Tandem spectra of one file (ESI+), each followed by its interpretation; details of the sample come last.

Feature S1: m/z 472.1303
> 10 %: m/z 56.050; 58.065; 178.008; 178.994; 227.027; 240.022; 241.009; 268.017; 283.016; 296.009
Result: Small ions: 58.065 C3H8N+, 56.050 C3H6N+. No formula scored well. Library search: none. tR 0.8 min.

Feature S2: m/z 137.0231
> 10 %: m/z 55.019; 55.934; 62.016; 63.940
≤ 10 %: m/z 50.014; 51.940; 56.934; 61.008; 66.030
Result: Composition C7H5O3+; not identified further. This scan alone may not settle the call. Much of the strong signal is not assigned to this ion. tR 0.8 min.

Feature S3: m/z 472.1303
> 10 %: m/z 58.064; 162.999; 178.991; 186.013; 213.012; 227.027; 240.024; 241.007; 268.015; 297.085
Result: Small ions: 58.064 C3H8N+. No formula scored well. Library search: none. tR 0.8 min.

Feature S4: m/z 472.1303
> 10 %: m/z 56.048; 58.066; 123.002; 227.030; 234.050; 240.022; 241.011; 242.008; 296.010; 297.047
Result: Small ions: 58.066 C3H8N+, 56.048 C3H6N+. No formula scored well. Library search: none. tR 0.8 min.

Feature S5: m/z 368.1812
> 10 %: m/z 55.018 [C3H3O+]; 55.055 [C4H7+]; 56.050 [C3H6N+]; 58.066 [C3H8N+]; 72.081 [C4H10N+]; 81.033 [C5H5O+]; 84.045 [C4H6NO+]; 107.012; 109.028 [C6H5O2+]; 137.024 [C7H5O3+]
Result: Ion C17H26N3O6+, likely [M+H]+ of C17H25N3O6; structure open. tR 0.9 min.

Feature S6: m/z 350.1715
> 10 %: m/z 53.038 [C4H5+]; 55.018 [C3H3O+]; 55.054 [C4H7+]; 56.050 [C3H6N+]; 58.065 [C3H8N+]; 72.081 [C4H10N+]; 81.034 [C5H5O+]; 107.013; 109.029 [C6H5O2+]; 137.025
Result: Ion formula probably C17H24N3O5+. This ion alone may not settle the call. tR 0.9 min.

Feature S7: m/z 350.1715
> 10 %: m/z 53.039 [C4H5+]; 55.018 [C3H3O+]; 55.054 [C4H7+]; 56.049 [C3H6N+]; 57.034 [C3H5O+]; 58.065 [C3H8N+]; 72.081 [C4H10N+]; 81.034 [C5H5O+]; 109.027; 137.024 [C7H5O3+]
Result: Ion formula probably C17H24N3O5+. This ion alone may not settle the call. tR 0.9 min.

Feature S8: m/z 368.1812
> 10 %: m/z 55.018 [C3H3O+]; 55.053 [C4H7+]; 56.049 [C3H6N+]; 57.035; 70.066 [C4H8N+]; 72.081 [C4H10N+]; 74.060 [C3H8NO+]; 81.033 [C5H5O+]; 107.015; 137.023 [C7H5O3+]
Result: Ion C17H26N3O6+, likely [M+H]+ of C17H25N3O6; structure open. tR 0.9 min.

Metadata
Source: Antarctic bacteria
MS platform: Agilent QTOF
Sample: medium: CGA
Data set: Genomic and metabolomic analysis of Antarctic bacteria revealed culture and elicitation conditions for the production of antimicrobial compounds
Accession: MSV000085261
